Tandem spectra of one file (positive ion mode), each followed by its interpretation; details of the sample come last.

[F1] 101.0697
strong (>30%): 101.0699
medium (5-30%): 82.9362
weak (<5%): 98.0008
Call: Ion formula probably C4H9N2O+. A better scan would help confirm this. RT 12.6 min.

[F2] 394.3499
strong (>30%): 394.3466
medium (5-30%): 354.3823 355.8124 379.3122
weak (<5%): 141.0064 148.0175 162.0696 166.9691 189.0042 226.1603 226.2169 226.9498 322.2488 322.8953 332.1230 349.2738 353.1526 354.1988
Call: No confident match or formula. RT 12.6 min.

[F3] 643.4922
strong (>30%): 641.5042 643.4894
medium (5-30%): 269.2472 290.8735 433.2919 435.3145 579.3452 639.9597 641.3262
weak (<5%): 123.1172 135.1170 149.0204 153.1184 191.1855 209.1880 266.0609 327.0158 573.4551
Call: Not annotated. RT 13.0 min.

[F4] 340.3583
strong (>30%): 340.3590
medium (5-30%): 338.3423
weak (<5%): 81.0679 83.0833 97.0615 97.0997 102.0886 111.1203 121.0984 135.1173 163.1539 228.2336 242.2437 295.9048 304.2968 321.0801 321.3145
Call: Ion formula probably C22H46NO+. This spectrum alone may not be enough to confirm it. RT 12.1 min.

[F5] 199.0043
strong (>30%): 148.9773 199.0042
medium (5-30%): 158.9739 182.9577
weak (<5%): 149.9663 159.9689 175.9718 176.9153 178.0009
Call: Likely inorganic or metal-containing ion. RT 13.5 min.

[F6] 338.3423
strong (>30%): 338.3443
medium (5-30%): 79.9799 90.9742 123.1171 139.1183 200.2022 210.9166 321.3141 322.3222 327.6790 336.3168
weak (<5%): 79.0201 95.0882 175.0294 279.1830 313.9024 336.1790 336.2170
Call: Ion formula probably C22H44NO+. RT 12.4 min.

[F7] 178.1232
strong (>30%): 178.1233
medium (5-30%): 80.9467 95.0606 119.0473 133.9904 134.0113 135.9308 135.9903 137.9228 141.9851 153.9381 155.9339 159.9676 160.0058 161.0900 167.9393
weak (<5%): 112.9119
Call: Ion formula probably C11H16NO+. A better scan would help confirm this. RT 12.2 min.

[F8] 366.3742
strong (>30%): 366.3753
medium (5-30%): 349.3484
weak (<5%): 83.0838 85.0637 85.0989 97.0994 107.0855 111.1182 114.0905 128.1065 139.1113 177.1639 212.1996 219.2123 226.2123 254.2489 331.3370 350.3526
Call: Tentatively the lipid FA 24:1 amide (C24H47NO, [M+H]+). RT 12.2 min.
Peaks:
366.3753: C24H48NO+ (precursor)
349.3484: C24H45O+ (NH3 lost)
331.3370: C24H43+ (H2O + NH3 lost)
254.2489: C16H32NO+ (C8H16 lost)
212.1996: C13H26NO+ (C11H22 lost)
177.1639: C13H21+ (C11H27NO lost)
139.1113: C9H15O+
128.1065: C7H14NO+
114.0905: C6H12NO+
111.1182: C8H15+
107.0855: C8H11+
97.0994: C7H13+
85.0637: C5H9O+
83.0838: C6H11+

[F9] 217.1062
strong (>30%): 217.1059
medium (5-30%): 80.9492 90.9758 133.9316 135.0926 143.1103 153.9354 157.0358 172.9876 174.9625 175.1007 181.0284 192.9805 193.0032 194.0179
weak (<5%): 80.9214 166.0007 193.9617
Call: Likely inorganic or metal-containing ion. A better scan would help confirm this. RT 13.0 min.

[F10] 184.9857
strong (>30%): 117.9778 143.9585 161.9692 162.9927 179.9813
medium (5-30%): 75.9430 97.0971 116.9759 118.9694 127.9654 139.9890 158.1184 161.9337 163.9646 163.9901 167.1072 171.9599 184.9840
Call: Likely inorganic or metal-containing ion. A better scan would help confirm this. RT 12.9 min.

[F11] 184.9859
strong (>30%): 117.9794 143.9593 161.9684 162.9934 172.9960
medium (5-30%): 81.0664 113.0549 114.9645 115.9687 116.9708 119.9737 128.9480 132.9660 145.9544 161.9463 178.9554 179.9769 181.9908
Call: Likely inorganic or metal-containing ion. A better scan would help confirm this. RT 12.4 min.

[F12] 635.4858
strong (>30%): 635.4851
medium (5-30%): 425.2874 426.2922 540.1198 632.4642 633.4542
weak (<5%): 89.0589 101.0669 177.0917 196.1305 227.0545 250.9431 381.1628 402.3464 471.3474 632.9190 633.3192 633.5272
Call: Ion formula probably C34H69NO7P+. The selected precursor is its M+1 isotope peak. RT 12.7 min.

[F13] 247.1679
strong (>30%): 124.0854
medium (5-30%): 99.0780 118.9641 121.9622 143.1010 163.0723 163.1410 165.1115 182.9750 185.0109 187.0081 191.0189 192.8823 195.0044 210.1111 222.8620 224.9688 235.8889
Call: Composition C12H19N6+; not identified further. A better scan would help confirm this. RT 12.7 min.
Peaks:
165.1115: C8H13N4+ (C4H6N2 lost)
163.0723: C6H7N6+ (C6H12 lost)
124.0854: C6H10N3+ (C6H9N3 lost)

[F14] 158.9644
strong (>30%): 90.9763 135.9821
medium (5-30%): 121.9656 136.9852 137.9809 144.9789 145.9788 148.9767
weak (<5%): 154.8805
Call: Likely inorganic or metal-containing ion. RT 13.3 min.

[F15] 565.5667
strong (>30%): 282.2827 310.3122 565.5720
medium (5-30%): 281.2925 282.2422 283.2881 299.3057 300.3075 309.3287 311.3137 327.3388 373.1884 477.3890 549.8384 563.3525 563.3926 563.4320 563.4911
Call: Composition C36H73N2O2+; not identified further. A better scan would help confirm this. RT 12.4 min.

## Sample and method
Instrument: maXis
This injection: run type: blank
Project: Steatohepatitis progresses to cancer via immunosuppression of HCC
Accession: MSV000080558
